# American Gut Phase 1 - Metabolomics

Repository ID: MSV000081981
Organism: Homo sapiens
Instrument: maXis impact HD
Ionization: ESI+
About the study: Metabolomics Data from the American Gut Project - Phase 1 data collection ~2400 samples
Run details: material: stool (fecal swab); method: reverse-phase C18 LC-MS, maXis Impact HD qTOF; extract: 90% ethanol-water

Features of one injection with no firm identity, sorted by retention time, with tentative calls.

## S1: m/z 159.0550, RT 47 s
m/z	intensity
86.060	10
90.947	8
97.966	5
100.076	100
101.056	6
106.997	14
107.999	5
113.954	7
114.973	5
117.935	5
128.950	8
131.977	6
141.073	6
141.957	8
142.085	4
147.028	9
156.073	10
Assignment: No confident match or formula.

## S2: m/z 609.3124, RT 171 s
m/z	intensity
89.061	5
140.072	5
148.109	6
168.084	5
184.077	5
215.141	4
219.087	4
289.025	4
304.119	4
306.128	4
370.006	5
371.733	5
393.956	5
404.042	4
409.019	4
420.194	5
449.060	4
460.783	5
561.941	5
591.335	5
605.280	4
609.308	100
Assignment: Tentative composition C26H50NaO14+. This ion alone may not settle the call.

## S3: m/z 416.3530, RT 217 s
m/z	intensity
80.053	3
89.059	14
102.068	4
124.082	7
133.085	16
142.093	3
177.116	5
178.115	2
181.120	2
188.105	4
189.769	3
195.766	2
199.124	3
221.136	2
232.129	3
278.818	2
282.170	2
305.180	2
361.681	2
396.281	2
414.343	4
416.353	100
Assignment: Tentative composition C27H46NO2+.

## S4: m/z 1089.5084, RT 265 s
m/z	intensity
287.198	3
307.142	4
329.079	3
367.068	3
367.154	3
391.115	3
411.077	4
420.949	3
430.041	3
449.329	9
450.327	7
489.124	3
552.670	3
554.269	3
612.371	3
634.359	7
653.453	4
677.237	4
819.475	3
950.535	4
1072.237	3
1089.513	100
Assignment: Composition C50H82NaO24+; not identified further. This ion alone may not settle the call.

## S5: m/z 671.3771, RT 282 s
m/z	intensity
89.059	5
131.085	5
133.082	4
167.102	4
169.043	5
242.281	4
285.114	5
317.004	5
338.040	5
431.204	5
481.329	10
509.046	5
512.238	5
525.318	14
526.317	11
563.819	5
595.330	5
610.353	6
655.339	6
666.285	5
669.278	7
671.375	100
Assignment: Composition C36H56NaO10+; not identified further.

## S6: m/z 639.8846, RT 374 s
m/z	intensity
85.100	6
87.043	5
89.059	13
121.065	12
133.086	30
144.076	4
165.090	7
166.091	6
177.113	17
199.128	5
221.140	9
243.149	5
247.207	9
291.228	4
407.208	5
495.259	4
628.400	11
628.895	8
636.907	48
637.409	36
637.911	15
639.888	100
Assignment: By mass alone: 133.086 C6H13O3+, 121.065 C8H9O+, 89.059 C4H9O2+. Possible markers: 133.086 (polyethylene glycol unit), 89.059 (polyethylene glycol unit).

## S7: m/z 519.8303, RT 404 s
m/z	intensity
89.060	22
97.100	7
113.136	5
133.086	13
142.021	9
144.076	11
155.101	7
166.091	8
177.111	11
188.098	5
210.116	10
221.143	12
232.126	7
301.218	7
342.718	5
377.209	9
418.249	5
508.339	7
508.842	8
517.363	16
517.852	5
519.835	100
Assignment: By mass alone: 144.076 C5H10N3O2+, 97.100 C7H13+, 89.060 C4H9O2+. Possible markers: 89.060 (polyethylene glycol unit).
